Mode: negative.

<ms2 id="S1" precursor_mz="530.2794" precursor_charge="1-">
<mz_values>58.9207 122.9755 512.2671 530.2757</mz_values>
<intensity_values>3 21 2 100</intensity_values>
<assignment>"" "C2H3O4S-" "C26H42NO7S-" "C26H44NO8S- (precursor)"</assignment>
</ms2>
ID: Best ion formula, uncertain: C26H44NO8S-. Class: Steroids and steroid derivatives. This scan alone may not settle the call. Observed at 4.2 min. CE 30.

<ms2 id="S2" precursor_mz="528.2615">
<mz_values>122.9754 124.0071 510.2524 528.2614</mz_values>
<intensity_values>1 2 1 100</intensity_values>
<assignment>"C2H3O4S-" "C2H6NO3S-" "C26H40NO7S-" "C26H42NO8S- (precursor)"</assignment>
</ms2>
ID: Best ion formula, uncertain: C26H42NO8S-. Class: Steroids and steroid derivatives. Observed at 4.1 min. CE 30.
Candidates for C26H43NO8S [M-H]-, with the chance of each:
  0.30 CC(C=CC(=O)NCCS(=O)(=O)O)C1CCC2C3C(O)C(O)C4CC(O)CCC4(C)C3CC(O)C12C
  0.70 other

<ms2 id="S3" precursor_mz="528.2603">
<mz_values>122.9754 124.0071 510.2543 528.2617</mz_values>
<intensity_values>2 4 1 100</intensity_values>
<assignment>"C2H3O4S-" "C2H6NO3S-" "" "C26H42NO8S- (precursor)"</assignment>
</ms2>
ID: Best ion formula, uncertain: C26H42NO8S-. Class: Steroids and steroid derivatives. Observed at 4.1 min. CE 30.
Candidates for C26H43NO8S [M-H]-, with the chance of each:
  0.30 CC(C=CC(=O)NCCS(=O)(=O)O)C1CCC2C3C(O)C(O)C4CC(O)CCC4(C)C3CC(O)C12C
  0.70 other

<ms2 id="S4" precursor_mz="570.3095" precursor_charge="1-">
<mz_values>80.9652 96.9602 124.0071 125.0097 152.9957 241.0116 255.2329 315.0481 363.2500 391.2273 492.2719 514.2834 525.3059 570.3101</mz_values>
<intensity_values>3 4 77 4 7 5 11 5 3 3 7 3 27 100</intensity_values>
<assignment>"HO3S-" "HO4S-" "C2H6NO3S-" "" "" "" "C16H31O2-" "" "" "" "" "C26H44NO7S-" "" "C29H48NO8S- (precursor)"</assignment>
</ms2>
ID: Ion C29H48NO8S-, likely [M-H]- of C29H49NO8S; structure open. This scan alone may not settle the call. Observed at 4.2 min. CE 30.

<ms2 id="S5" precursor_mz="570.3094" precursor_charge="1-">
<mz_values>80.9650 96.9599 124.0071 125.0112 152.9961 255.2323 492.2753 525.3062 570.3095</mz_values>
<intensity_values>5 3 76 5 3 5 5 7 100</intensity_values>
<assignment>"HO3S-" "HO4S-" "C2H6NO3S-" "" "" "C16H31O2-" "" "" "C29H48NO8S- (precursor)"</assignment>
</ms2>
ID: Ion C29H48NO8S-, likely [M-H]- of C29H49NO8S; structure open. This scan alone may not settle the call. Observed at 4.2 min. CE 30.

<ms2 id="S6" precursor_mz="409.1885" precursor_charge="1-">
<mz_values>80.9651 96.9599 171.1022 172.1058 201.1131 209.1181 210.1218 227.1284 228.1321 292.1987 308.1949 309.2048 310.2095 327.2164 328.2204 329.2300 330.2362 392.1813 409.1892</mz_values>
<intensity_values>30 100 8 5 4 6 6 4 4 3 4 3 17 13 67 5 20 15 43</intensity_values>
<assignment>"HO3S-" "HO4S-" "C9H15O3-" "" "" "C12H17O3-" "" "" "" "" "" "" "" "C18H31O5-" "" "" "" "" "C18H33O8S- (precursor)"</assignment>
</ms2>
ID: Ion C18H33O8S-, likely [M-H]- of C18H34O8S; structure open. Class: Fatty Acyls. This scan alone may not settle the call. Observed at 4.2 min. CE 30.
Candidates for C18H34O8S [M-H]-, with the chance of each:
  0.12 CCCCCC(O)C(CC(=O)C(O)CCCCCCCC(=O)O)S(=O)(=O)O (in silico)
  0.03 CCCCCC1OC1CC(O)C(CCCCCCCC(=O)OO)S(=O)(=O)O
  0.85 other

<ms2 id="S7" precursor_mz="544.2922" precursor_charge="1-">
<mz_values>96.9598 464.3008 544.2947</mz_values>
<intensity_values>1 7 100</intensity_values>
<assignment>"HO4S-" "C26H42NO6-" "C27H46NO8S- (precursor)"</assignment>
</ms2>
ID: Best ion formula, uncertain: C27H46NO8S-. Another ion of the same compound would help confirm this. Observed at 4.2 min. CE 30.

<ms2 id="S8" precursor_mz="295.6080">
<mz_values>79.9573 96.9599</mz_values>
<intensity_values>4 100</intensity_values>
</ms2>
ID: Reads as multiply charged ion. Another ion of the same compound would help confirm this. Observed at 4.1 min. CE 30.

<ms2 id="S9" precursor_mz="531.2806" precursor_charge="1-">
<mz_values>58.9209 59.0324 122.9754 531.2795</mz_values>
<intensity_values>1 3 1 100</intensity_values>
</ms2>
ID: Best ion formula, uncertain: C26H44NO8S-. What was isolated is the M+1 isotope of that ion. Observed at 4.1 min. CE 30.

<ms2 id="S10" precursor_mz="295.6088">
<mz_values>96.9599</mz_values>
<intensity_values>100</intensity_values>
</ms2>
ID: Reads as inorganic or metal-containing ion. Observed at 4.2 min. CE 30.

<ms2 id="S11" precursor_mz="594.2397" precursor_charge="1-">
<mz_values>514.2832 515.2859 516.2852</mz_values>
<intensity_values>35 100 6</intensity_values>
<assignment>"C26H44NO7S-" "C26H43O10-" ""</assignment>
</ms2>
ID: Best ion formula, uncertain: C26H44NO10S2-. Class: Steroids and steroid derivatives. Observed at 4.1 min. CE 30.

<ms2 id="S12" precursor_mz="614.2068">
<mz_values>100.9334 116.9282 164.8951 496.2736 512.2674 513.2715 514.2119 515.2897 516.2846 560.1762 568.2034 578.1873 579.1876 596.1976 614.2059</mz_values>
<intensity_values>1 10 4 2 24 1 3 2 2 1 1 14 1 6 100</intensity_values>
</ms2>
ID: Best ion formula, uncertain: C26H41NNaO10S2-. Another ion of the same compound would help confirm this. Observed at 4.2 min. CE 30.

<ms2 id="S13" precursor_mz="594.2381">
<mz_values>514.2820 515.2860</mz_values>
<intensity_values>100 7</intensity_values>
<assignment>"C26H44NO7S-" ""</assignment>
</ms2>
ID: Ion C26H44NO10S2-, likely [M-H]- of C26H45NO10S2; structure open. Class: Steroids and steroid derivatives. Observed at 4.1 min. CE 30.
Candidates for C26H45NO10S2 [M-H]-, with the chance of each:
  0.12 CC(CCC(=O)NCCS(=O)(=O)O)C1CCC2C3C(OS(=O)(=O)O)CC4CC(O)CCC4(C)C3CC(O)C12C
  0.10 CC(CCC(=O)NCCS(=O)(=O)O)C1CCC2C3C(OS(=O)(=O)O)C(O)C4CC(O)CCC4(C)C3CCC12C
  0.10 3-Sulfocholyltaurine, CC(CCC(=O)NCCS(=O)(=O)O)C1CCC2C3C(O)CC4CC(OS(=O)(=O)O)CCC4(C)C3CC(O)C12C
  0.68 other

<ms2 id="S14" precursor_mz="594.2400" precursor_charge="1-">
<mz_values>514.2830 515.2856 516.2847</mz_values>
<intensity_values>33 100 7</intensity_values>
<assignment>"C26H44NO7S-" "C26H43O10-" ""</assignment>
</ms2>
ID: Best ion formula, uncertain: C26H44NO10S2-. Class: Steroids and steroid derivatives. Observed at 4.1 min. CE 30.

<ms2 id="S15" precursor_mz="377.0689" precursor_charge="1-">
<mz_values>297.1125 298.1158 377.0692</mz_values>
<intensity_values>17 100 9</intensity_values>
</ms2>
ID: Ion formula C18H17O7S-; adduct and structure open. This scan alone may not settle the call. Some main peaks are unassigned, so the spectrum may be mixed. Observed at 4.1 min. CE 30.

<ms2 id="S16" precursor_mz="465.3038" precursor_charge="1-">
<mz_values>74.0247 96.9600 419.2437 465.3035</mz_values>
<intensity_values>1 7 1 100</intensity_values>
<assignment>"" "HO4S-" "" "C27H45O4S- (precursor)"</assignment>
</ms2>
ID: [M-H]- of C27H46O4S; a weak lead is cholesterol sulfate, CC(C)CCCC(C)C1CCC2C3CC=C4CC(OS(=O)(=O)O)CCC4(C)C3CCC12C or something close to it. Class: Steroids and steroid derivatives. Observed at 4.2 min. CE 30.
Candidates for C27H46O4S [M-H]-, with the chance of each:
  0.41 cholesterol sulfate, CC(C)CCCC(C)C1CCC2C3CC=C4CC(OS(=O)(=O)O)CCC4(C)C3CCC12C
  0.10 CC(C)CCCC(C)C1CCC2C3CC=C4C(OS(=O)(=O)O)CCCC4(C)C3CCC12C
  0.07 CC(CCC(C)(C)C)C1CCC2C3CC=C4CC(OS(=O)(=O)O)CCC4(C)C3CCC12C
  0.05 CC(C)CCCC(C)C1CC2C3CC=C4CC(OS(=O)(=O)O)CCC4(C)C3CCC2(C)C1
  0.03 CCCCCCCCC1CCC2C3CC=C4CC(OS(=O)(=O)O)CCC4(C)C3CCC12C
  0.34 other

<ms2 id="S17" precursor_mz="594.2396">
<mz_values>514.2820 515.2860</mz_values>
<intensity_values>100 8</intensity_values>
<assignment>"C26H44NO7S-" ""</assignment>
</ms2>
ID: Ion C26H44NO10S2-, likely [M-H]- of C26H45NO10S2; structure open. Class: Steroids and steroid derivatives. Observed at 4.1 min. CE 30.
Candidates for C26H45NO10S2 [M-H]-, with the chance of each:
  0.12 CC(CCC(=O)NCCS(=O)(=O)O)C1CCC2C3C(OS(=O)(=O)O)CC4CC(O)CCC4(C)C3CC(O)C12C
  0.10 CC(CCC(=O)NCCS(=O)(=O)O)C1CCC2C3C(OS(=O)(=O)O)C(O)C4CC(O)CCC4(C)C3CCC12C
  0.10 3-Sulfocholyltaurine, CC(CCC(=O)NCCS(=O)(=O)O)C1CCC2C3C(O)CC4CC(OS(=O)(=O)O)CCC4(C)C3CC(O)C12C
  0.68 other

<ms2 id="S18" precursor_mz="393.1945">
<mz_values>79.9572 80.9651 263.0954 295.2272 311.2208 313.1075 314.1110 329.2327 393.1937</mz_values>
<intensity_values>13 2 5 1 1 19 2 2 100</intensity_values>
<assignment>"" "HO3S-" "C11H19O5S-" "C18H31O3-" "" "" "" "C18H33O5-" "C18H33O7S- (precursor)"</assignment>
</ms2>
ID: Ion C18H33O7S-, likely [M-H]- of C18H34O7S; structure open. This scan alone may not settle the call. Observed at 4.1 min. CE 30.

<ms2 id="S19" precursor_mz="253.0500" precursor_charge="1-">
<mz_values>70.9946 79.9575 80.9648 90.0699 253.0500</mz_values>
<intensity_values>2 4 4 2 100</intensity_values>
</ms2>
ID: Best ion formula, uncertain: C15H9O4-. May be an in-source fragment. Observed at 4.2 min. CE 30.

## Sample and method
Sample origin: Mus musculus
Acquired on: Thermo Orbitrap Exploris 120
Run details: dose: 24 mg/kg; strain: C57BL/6J; extract: 80% methanol-water; time: 8 weeks; treatment: sodium fluoride (gavage); material: ileal contents
Dataset: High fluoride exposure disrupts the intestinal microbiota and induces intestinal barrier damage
